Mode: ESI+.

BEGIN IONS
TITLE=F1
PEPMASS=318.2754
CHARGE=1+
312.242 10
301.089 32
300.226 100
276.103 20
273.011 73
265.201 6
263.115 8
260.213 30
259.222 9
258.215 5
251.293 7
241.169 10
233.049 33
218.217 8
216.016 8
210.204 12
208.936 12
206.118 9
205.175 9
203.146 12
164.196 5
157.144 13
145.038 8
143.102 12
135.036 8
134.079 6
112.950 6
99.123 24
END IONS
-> Tentative composition C19H37NNaO+. This ion alone may not settle the call. Retention 1620 s.

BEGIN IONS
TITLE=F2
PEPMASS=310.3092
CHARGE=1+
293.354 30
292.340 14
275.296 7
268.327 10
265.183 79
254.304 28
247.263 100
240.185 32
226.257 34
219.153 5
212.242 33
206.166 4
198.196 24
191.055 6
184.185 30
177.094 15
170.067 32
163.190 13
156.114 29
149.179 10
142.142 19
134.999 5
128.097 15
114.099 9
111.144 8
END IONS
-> Tentative composition C20H40NO+. Some main peaks are unassigned, so the spectrum may be mixed. Retention 1615 s.

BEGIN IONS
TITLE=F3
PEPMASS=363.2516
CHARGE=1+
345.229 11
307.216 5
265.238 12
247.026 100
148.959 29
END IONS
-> Ion formula C22H35O4+; adduct and structure open. This scan alone may not settle the call. Some main peaks are unassigned, so the spectrum may be mixed. Retention 1611 s.

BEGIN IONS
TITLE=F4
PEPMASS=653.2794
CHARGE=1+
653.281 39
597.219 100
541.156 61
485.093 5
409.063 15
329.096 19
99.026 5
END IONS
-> Losses from the precursor: C4H8 to 597.219. Tentative formulas, best first: C36H42N2NaO8+ 0.14. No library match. Retention 1637 s.

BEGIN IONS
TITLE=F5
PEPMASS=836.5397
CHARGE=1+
818.614 9
749.604 11
738.549 6
651.567 100 C44H75O3+
END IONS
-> Tentative composition C46H79NO10P+. This scan alone may not settle the call. Confidence 0.70. Retention 1624 s.

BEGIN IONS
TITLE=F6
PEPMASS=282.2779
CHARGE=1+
282.278 100 precursor
265.252 33 C18H33O+
247.241 39 C18H31+
191.179 4
184.169 4 C11H22NO+
177.163 6
170.153 4 C10H20NO+
163.148 7
156.138 5 C9H18NO+
153.127 4 C10H17O+
149.132 11 C11H17+
142.122 6 C8H16NO+
139.111 5 C9H15O+
135.116 13 C10H15+
128.107 10 C7H14NO+
125.132 4 C9H17+
125.096 6 C8H13O+
123.117 5 C9H15+
121.101 9 C9H13+
114.091 12 C6H12NO+
111.117 11 C8H15+
111.080 6 C7H11O+
109.101 8 C8H13+
107.085 4 C8H11+
100.076 7 C5H10NO+
97.101 15 C7H13+
97.065 4 C6H9O+
95.085 10 C7H11+
END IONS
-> A weak lead: FA 18:1 amide, C18H35NO, [M+H]+. Confidence 0.53. Retention 1653 s.

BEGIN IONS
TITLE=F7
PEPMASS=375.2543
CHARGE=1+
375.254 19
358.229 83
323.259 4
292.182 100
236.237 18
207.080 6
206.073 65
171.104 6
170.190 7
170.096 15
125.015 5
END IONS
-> Losses from the precursor: NH3 to 358.229. Fragments with one fitting formula: 170.190 C11H24N+, 170.096 C12H12N+. Tentative formulas, best first: C23H36ClN2+ 0.31. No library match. Retention 1634 s.

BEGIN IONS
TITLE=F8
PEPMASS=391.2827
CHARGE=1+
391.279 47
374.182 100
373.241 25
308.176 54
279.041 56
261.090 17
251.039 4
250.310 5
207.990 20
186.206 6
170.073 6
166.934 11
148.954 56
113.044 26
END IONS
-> Tentative composition C24H39O4+. This scan alone may not settle the call. Some main peaks are unassigned, so the spectrum may be mixed. Retention 1656 s.

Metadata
Sample origin: Mus musculus
MS platform: LTQ Orbitrap Velos
Material: brain cortex
Strain: C57BL/6J
Extract: MPLEx chloroform/methanol, lipid phase
Method: LC-MS/MS lipidomics, positive mode, C18 150 mm
Time: 4 days
Treatment: wild-type West Nile virus
Title: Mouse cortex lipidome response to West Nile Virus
Keywords: omics, lipidomics, WNV
Repository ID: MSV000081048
